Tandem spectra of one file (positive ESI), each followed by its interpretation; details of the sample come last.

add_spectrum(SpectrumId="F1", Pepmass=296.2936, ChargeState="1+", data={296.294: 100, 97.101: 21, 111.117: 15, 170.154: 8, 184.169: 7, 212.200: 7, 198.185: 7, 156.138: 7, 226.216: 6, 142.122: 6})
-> Likely formula C19H37NO ([M+H]+, ion C19H38NO+). Confidence 0.96. Retention 1577 s.
Annotated peaks: 296.294 C19H38NO+ precursor; 226.216 C14H28NO+ (C5H10 lost); 212.200 C13H26NO+ (C6H12 lost); 198.185 C12H24NO+ (C7H14 lost); 184.169 C11H22NO+ (C8H16 lost); 170.154 C10H20NO+ (C9H18 lost); 156.138 C9H18NO+ (C10H20 lost); 142.122 C8H16NO+ (C11H22 lost); 111.117 C8H15+ (C11H23NO lost); 97.101 C7H13+ (C12H25NO lost)

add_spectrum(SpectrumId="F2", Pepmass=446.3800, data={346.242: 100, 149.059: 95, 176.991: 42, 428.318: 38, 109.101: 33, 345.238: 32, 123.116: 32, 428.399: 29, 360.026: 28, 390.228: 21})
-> By mass alone: 123.116 C9H15+, 109.101 C8H13+. Retention 1677 s.

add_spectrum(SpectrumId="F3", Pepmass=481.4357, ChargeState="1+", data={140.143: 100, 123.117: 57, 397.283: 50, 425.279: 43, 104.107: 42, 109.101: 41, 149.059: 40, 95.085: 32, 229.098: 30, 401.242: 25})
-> By mass alone: 140.143 C9H18N+, 123.117 C9H15+, 109.101 C8H13+, 104.107 C5H14NO+, 95.085 C7H11+. Commonly read as 104.107 (choline), though other structures fit. Retention 1574 s.

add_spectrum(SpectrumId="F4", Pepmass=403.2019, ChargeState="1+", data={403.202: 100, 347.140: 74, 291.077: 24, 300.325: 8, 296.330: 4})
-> Ion formula probably C23H32O4P+. Confidence 0.67. Retention 1688 s.
Candidates for C23H31O4P [M+H]+, with the chance of each: Cc1cc2c(c(C(C)(C)C)c1)OP(=O)(O)Oc1c(cc(C)cc1C(C)(C)C)C2: 46%; none of these: 54%
Annotated peaks: 403.202 C23H32O4P+ precursor; 347.140 C19H24O4P+ (C4H8 lost); 291.077 C15H16O4P+ (C8H16 lost)

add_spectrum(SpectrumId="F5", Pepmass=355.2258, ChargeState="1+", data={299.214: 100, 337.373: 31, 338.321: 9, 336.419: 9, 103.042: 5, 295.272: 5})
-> Ion formula probably C23H31O3+. A better scan would help confirm this. Much of the strong signal is not assigned to this ion. Retention 1615 s.

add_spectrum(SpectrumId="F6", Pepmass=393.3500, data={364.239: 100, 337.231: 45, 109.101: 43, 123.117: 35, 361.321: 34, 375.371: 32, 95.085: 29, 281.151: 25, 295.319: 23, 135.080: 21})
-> By mass alone: 123.117 C9H15+, 109.101 C8H13+, 95.085 C7H11+. Retention 1686 s.

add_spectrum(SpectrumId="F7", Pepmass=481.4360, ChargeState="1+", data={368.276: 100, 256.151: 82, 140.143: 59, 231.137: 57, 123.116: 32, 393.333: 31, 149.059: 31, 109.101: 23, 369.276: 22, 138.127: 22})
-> By mass alone: 140.143 C9H18N+, 138.127 C9H16N+, 123.116 C9H15+, 109.101 C8H13+. Retention 1636 s.

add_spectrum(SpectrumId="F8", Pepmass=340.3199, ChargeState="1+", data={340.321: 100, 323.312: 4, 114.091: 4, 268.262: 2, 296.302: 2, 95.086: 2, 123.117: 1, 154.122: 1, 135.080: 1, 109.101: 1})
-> Ion formula probably C21H42NO2+. Confidence 0.58. Retention 1685 s.
Annotated peaks: 340.321 C21H42NO2+ precursor; 268.262 C17H34NO+ (C4H8O lost); 154.122 C9H16NO+ (C12H26O lost); 135.080 C9H11O+; 123.117 C9H15+; 114.091 C6H12NO+; 109.101 C8H13+; 95.086 C7H11+

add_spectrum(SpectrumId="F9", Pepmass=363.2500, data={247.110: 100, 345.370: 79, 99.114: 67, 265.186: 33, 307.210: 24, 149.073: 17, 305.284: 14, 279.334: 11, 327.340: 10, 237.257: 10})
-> Ion formula probably C22H35O4+. A better scan would help confirm this. Much of the strong signal is not assigned to this ion. Retention 1653 s.

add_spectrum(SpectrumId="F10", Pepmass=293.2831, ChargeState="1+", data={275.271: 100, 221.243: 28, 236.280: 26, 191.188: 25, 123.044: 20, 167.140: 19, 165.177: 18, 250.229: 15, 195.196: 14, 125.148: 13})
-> Ion formula probably C20H37O+. Much of the strong signal is not assigned to this ion. Retention 1614 s.

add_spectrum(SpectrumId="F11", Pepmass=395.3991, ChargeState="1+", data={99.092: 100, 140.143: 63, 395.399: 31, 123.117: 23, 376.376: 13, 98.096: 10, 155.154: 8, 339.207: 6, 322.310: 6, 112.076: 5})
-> Ion formula probably C25H51N2O+. Confidence 0.78. Retention 1648 s.
Annotated peaks: 395.399 C25H51N2O+ precursor; 322.310 C21H40NO+ (C4H11N lost); 155.154 C9H19N2+; 140.143 C9H18N+; 123.117 C9H15+; 112.076 C6H10NO+; 99.092 C5H11N2+; 98.096 C6H12N+

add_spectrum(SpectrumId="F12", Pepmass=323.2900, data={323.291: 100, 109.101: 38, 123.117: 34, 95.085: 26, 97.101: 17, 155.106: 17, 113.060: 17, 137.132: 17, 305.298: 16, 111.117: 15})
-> By mass alone: 123.117 C9H15+, 111.117 C8H15+, 109.101 C8H13+, 97.101 C7H13+, 95.085 C7H11+. Retention 1612 s.

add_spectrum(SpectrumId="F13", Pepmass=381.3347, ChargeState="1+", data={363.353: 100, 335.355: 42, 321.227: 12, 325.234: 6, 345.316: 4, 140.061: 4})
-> The ion is C24H45O3+. A better scan would help confirm this. Much of the strong signal is not assigned to this ion. Retention 1617 s.

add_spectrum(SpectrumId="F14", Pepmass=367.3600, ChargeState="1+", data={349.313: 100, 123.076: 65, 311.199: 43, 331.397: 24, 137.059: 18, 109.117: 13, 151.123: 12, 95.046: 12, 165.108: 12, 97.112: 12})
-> By mass alone: 151.123 C9H15N2+. Retention 1603 s.

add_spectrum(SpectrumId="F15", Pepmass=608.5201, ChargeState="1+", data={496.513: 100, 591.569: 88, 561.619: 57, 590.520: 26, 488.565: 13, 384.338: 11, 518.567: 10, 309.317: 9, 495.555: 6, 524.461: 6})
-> Reads as inorganic or metal-containing ion. Confidence 0.65. Retention 1573 s.

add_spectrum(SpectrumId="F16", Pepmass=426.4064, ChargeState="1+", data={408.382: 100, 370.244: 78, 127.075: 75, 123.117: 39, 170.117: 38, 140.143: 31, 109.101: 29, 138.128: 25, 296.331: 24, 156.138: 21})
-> By mass alone: 156.138 C9H18NO+, 140.143 C9H18N+, 138.128 C9H16N+, 123.117 C9H15+, 109.101 C8H13+. Retention 1647 s.

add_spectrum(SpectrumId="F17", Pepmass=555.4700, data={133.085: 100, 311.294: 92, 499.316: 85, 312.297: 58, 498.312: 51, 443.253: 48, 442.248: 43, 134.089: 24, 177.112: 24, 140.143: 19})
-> By mass alone: 140.143 C9H18N+. Retention 1601 s.

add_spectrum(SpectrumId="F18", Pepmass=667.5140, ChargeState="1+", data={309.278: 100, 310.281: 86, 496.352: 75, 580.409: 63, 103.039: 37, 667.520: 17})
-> Reads as inorganic or metal-containing ion. A better scan would help confirm this. Confidence 0.69. Retention 1662 s.

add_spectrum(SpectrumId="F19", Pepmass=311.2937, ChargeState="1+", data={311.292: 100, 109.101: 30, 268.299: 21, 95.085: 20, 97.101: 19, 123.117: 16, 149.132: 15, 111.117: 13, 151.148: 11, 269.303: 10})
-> Likely formula C20H38O2 ([M+H]+, ion C20H39O2+). Confidence 0.74. Retention 1592 s.
Annotated peaks: 311.292 C20H39O2+ precursor; 151.148 C11H19+ (C9H20O2 lost); 149.132 C11H17+ (C9H22O2 lost); 123.117 C9H15+ (C11H24O2 lost); 111.117 C8H15+; 109.101 C8H13+; 97.101 C7H13+; 95.085 C7H11+

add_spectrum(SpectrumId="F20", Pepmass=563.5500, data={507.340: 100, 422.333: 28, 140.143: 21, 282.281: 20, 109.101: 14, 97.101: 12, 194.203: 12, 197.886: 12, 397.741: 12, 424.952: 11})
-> By mass alone: 140.143 C9H18N+, 109.101 C8H13+, 97.101 C7H13+. Retention 1619 s.

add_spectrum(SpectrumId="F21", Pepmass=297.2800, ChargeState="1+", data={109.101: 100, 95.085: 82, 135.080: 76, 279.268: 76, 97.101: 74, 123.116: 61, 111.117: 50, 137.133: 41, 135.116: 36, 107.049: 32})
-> Likely formula C19H36O2 ([M+H]+, ion C19H37O2+). Confidence 0.84. Retention 1643 s.
Annotated peaks: 279.268 C19H35O+ (H2O lost); 137.133 C10H17+ (C9H20O2 lost); 135.116 C10H15+ (C9H22O2 lost); 123.116 C9H15+ (C10H22O2 lost); 111.117 C8H15+ (C11H22O2 lost); 109.101 C8H13+ (C11H24O2 lost); 97.101 C7H13+; 95.085 C7H11+

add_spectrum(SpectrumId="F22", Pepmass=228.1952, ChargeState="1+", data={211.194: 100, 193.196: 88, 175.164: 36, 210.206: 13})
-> Ion formula probably C13H26NO2+. A better scan would help confirm this. Much of the strong signal is not assigned to this ion. Retention 1661 s.

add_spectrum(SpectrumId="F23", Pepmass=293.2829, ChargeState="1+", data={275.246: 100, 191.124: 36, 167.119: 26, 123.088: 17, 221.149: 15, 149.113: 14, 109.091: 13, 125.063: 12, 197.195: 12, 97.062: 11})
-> The ion is C20H37O+. A better scan would help confirm this. Much of the strong signal is not assigned to this ion. Retention 1687 s.

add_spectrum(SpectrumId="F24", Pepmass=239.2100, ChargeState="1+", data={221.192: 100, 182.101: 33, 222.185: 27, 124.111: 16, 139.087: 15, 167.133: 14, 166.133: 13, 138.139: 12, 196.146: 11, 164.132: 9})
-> The ion is C14H27N2O+. A better scan would help confirm this. Much of the strong signal is not assigned to this ion. Retention 1607 s.

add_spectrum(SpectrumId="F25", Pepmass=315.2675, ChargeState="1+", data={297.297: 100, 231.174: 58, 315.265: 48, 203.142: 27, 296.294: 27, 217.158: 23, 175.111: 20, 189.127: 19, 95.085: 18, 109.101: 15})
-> By mass alone: 109.101 C8H13+, 95.085 C7H11+. Retention 1563 s.

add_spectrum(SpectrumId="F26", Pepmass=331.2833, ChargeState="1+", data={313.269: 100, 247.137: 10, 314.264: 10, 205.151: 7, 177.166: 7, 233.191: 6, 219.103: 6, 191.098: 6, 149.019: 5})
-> Ion formula probably C19H39O4+. Retention 1565 s.

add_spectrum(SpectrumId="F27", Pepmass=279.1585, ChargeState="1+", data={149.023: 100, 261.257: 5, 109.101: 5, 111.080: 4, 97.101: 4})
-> Likely formula C16H22O4 ([M+H]+, ion C16H23O4+). Confidence 1.00. Retention 1594 s.
Candidates for C16H22O4 [M+H]+, with the chance of each: Dibutyl phthalate, CCCCOC(=O)c1ccccc1C(=O)OCCCC: 30%; Diisobutyl phthalate, CC(C)COC(=O)c1ccccc1C(=O)OCC(C)C: 12%; MEHP, CCCCC(CC)COC(=O)c1ccccc1C(=O)O: 4%; none of these: 54%
Annotated peaks: 149.023 C8H5O3+ (C8H18O lost); 111.080 C7H11O+ (C9H12O3 lost); 109.101 C8H13+ (C8H10O4 lost); 97.101 C7H13+ (C9H10O4 lost)

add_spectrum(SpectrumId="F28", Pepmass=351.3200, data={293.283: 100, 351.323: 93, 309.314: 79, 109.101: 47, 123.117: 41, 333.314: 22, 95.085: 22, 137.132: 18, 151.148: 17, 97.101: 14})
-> By mass alone: 151.148 C11H19+, 137.132 C10H17+, 123.117 C9H15+, 109.101 C8H13+, 97.101 C7H13+, 95.085 C7H11+. Retention 1604 s.

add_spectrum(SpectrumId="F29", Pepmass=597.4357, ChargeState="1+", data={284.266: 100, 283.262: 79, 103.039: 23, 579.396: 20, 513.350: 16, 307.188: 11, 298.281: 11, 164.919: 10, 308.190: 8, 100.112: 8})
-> By mass alone: 103.039 C4H7O3+, 100.112 C6H14N+. Retention 1656 s.

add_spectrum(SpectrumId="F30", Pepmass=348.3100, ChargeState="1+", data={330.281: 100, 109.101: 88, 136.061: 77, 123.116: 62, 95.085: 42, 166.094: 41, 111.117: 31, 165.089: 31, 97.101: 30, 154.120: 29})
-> Ion formula probably C19H42NO4+. This ion alone may not settle the call. Confidence 0.63. Retention 1570 s.
Annotated peaks: 123.116 C9H15+; 111.117 C8H15+; 109.101 C8H13+; 97.101 C7H13+; 95.085 C7H11+

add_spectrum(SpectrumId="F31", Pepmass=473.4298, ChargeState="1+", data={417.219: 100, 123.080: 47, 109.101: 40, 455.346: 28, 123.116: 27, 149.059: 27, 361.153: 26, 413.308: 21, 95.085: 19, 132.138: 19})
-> By mass alone: 132.138 C7H18NO+, 123.116 C9H15+, 109.101 C8H13+, 95.085 C7H11+. Retention 1669 s.

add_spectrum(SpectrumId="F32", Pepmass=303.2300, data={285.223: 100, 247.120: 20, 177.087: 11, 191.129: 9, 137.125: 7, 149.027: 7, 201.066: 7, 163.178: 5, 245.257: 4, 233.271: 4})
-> Ion formula probably C20H31O2+. Retention 1597 s.

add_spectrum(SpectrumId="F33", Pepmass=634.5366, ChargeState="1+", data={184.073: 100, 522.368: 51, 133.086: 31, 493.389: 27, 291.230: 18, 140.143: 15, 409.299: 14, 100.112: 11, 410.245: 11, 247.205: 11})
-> By mass alone: 140.143 C9H18N+, 100.112 C6H14N+. Retention 1573 s.

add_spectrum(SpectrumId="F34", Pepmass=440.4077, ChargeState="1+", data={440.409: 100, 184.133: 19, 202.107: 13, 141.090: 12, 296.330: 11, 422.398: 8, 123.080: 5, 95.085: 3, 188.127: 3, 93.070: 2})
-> Likely formula C27H53NO3 ([M+H]+, ion C27H54NO3+). Confidence 0.76. Retention 1642 s.
Annotated peaks: 440.409 C27H54NO3+ precursor; 422.398 C27H52NO2+ (H2O lost); 296.330 C20H42N+ (C7H12O3 lost); 188.127 C9H18NO3+; 184.133 C10H18NO2+; 141.090 C8H13O2+; 123.080 C8H11O+; 95.085 C7H11+; 93.070 C7H9+

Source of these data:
Source: Homo sapiens
Instrument: LTQ Orbitrap Velos
Preparation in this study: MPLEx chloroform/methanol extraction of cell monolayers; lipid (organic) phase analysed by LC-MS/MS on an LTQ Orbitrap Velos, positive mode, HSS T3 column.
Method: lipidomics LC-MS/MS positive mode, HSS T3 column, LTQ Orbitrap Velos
Material: primary human airway epithelial cells
Time: 0 h
Treatment: mock infection
Study: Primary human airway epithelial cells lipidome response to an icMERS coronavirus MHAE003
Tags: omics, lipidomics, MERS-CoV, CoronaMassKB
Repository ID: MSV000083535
